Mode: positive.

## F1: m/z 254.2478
254.249 ... 28% <C16H32NO+ (precursor)>; 212.237 ... 55% <C14H30N+>; 149.131 ... 34%; 135.116 ... 84% <C10H15+>; 125.095 ... 27% <C8H13O+>; 121.101 ... 43% <C9H13+>; 114.091 ... 52% <C6H12NO+>; 111.080 ... 37% <C7H11O+>; 107.085 ... 59% <C8H11+>; 100.075 ... 49% <C5H10NO+>; 97.101 ... 100% <C7H13+>; 97.064 ... 61% <C6H9O+>; 95.085 ... 50% <C7H11+>; 93.069 ... 77% <C7H9+>; 83.085 ... 83% <C6H11+>; 81.071 ... 54% <C6H9+>; 79.053 ... 29% <C6H7+>; 69.070 ... 58% <C5H9+>
Call: Likely formula C16H31NO ([M+H]+, ion C16H32NO+). Class: Fatty Acyls. (p = 0.73). Retention 7.2 min.

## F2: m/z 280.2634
263.238 ... 28% <C18H31O+>; 245.225 ... 21%; 161.131 ... 24%; 147.116 ... 33% <C11H15+>; 133.101 ... 45% <C10H13+>; 123.117 ... 23% <C9H15+>; 121.100 ... 27% <C9H13+>; 119.085 ... 35% <C9H11+>; 109.101 ... 57% <C8H13+>; 107.085 ... 27% <C8H11+>; 105.070 ... 30% <C8H9+>; 97.101 ... 35% <C7H13+>; 95.085 ... 100% <C7H11+>; 93.070 ... 28% <C7H9+>; 91.054 ... 30% <C7H7+>; 83.085 ... 27% <C6H11+>; 81.070 ... 70% <C6H9+>; 69.070 ... 23% <C5H9+>
Call: A weak lead: FA 18:2 amide, C18H33NO, [M+H]+. (p = 0.56). Retention 7.5 min.

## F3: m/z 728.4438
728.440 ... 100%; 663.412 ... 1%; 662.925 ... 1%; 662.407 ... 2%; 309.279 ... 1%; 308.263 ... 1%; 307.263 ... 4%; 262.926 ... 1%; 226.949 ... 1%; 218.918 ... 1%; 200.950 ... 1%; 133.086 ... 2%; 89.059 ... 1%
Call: By mass alone: 133.086 C6H13O3+, 89.059 C4H9O2+. Often a marker: 133.086 (polyethylene glycol unit), 89.059 (polyethylene glycol unit); isomers are possible. Retention 7.6 min.

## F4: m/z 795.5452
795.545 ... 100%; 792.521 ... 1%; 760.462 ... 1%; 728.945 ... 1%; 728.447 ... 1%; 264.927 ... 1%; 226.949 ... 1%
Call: Tentative composition C39H80NaO14+. This ion alone may not settle the call. Retention 7.7 min.

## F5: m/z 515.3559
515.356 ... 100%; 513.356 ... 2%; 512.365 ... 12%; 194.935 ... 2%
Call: Tentative composition C26H52NaO8+. This scan alone may not settle the call. Retention 7.7 min.

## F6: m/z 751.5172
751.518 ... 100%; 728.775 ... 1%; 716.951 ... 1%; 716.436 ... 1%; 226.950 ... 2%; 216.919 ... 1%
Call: Tentative composition C37H76NaO13+. This ion alone may not settle the call. Retention 7.7 min.

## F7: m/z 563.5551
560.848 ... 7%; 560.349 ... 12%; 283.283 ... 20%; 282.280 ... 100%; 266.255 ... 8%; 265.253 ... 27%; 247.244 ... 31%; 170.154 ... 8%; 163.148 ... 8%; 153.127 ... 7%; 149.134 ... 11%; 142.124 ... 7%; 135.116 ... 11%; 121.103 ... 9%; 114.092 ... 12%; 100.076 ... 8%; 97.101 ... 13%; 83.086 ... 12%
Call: The ion at 282.280 would be the monomer if this is a proton-bound dimer. By mass alone: 163.148 C12H19+, 153.127 C10H17O+, 135.116 C10H15+, 97.101 C7H13+, 83.086 C6H11+. Retention 8.0 min.

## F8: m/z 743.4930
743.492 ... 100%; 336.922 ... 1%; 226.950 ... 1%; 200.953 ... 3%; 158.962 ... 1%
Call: The ion is C38H72NaO12+. This ion alone may not settle the call. Retention 8.0 min.

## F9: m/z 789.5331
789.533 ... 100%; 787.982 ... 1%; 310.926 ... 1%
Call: The ion is C40H78NaO13+. This ion alone may not settle the call. Retention 8.3 min.

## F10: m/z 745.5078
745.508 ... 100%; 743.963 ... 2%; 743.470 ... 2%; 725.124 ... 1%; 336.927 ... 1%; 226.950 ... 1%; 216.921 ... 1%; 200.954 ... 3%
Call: Tentative composition C38H74NaO12+. This ion alone may not settle the call. Retention 8.4 min.

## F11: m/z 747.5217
747.522 ... 100% <C38H76NaO12+ (precursor)>; 336.925 ... 1%; 226.949 ... 1%; 200.951 ... 2% <C2HO11+>
Call: Tentative composition C38H76NaO12+. This scan alone may not settle the call. (p = 0.69). Retention 8.8 min.
Chance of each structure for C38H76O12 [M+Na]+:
0.26 CCCCCCCCCCCCCCCCCC(=O)OCCOCCOCCOCCOCCOCCOCCOCCOCCOCCO
0.74 something else

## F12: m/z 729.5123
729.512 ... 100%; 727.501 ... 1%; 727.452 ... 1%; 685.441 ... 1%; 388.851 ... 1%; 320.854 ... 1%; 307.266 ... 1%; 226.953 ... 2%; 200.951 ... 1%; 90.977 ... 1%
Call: Tentative composition C38H74NaO11+. This ion alone may not settle the call. Retention 8.9 min.

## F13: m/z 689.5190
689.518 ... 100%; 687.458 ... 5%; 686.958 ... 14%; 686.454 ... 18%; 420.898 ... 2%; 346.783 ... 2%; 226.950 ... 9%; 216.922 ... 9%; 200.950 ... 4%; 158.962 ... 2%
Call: Reads as inorganic or metal-containing ion. (p = 0.80). Retention 9.2 min.

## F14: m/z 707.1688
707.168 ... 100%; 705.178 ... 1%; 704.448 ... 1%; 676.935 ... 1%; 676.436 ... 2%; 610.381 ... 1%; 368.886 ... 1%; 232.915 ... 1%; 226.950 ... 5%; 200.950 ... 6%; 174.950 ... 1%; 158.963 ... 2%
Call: Reads as siloxane background ion. This scan alone may not settle the call. (p = 0.93). Retention 9.4 min.

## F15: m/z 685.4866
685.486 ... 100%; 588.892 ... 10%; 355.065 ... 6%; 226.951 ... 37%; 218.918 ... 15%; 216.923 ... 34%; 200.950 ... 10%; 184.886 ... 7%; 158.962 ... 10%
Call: Reads as siloxane background ion. This scan alone may not settle the call. (p = 0.93). Retention 9.4 min.

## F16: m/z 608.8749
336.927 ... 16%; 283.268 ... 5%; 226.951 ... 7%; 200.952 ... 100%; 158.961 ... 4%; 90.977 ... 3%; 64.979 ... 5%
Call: Reads as inorganic or metal-containing ion. (p = 0.80). Retention 9.4 min.

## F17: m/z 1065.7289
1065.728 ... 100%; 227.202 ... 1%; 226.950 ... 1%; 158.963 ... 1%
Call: Tentative composition C56H105O18+. This ion alone may not settle the call. Retention 9.5 min.

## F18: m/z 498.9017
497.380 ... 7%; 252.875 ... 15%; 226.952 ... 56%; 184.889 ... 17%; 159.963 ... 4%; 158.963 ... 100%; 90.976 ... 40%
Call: Reads as inorganic or metal-containing ion. (p = 0.80). Retention 9.6 min.

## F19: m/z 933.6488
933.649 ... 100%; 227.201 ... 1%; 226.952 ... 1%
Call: Tentative composition C48H94NaO15+. This ion alone may not settle the call. Retention 9.6 min.

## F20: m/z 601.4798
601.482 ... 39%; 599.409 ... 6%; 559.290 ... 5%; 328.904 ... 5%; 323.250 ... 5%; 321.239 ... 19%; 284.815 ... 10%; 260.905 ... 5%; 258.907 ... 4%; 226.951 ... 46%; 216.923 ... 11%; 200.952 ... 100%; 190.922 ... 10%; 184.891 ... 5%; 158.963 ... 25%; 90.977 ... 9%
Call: Tentative composition C36H66NaO5+. This scan alone may not settle the call. Some main peaks are unassigned, so the spectrum may be mixed. Retention 9.7 min.

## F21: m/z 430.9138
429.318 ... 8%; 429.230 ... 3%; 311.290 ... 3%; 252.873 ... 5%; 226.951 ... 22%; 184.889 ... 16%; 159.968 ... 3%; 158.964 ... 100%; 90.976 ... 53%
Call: Probably not a sample metabolite as such: salt cluster ion, C6H6O12Na7+. (p = 0.84). Retention 9.7 min.

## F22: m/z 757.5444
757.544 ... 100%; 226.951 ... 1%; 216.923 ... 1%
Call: Tentative composition C40H78NaO11+. This ion alone may not settle the call. Retention 9.8 min.

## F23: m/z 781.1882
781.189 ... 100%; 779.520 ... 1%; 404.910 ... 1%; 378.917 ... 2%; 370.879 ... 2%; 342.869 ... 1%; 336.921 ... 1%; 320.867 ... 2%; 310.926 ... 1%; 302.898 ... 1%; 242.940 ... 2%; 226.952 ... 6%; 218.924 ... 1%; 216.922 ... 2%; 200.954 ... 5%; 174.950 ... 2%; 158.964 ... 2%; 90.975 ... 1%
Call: Reads as siloxane background ion. This scan alone may not settle the call. (p = 0.93). Retention 9.8 min.

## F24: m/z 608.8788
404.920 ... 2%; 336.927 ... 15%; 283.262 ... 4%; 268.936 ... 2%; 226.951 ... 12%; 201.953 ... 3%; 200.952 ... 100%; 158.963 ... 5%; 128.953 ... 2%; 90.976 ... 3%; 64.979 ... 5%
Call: Reads as inorganic or metal-containing ion. (p = 0.80). Retention 9.8 min.

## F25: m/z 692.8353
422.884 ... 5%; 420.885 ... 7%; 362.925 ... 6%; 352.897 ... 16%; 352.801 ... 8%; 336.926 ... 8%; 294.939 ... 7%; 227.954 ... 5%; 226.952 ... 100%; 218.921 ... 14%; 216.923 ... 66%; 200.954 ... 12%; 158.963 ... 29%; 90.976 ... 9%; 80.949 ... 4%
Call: Reads as inorganic or metal-containing ion. (p = 0.80). Retention 9.9 min.

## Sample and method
Source given for the study: Marine Sediment
Acquired on: impact
Extract: 50% methanol
Material: marine reef sediment
Method: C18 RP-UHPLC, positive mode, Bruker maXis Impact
Title: SEED Sediment Samples Dec 2018
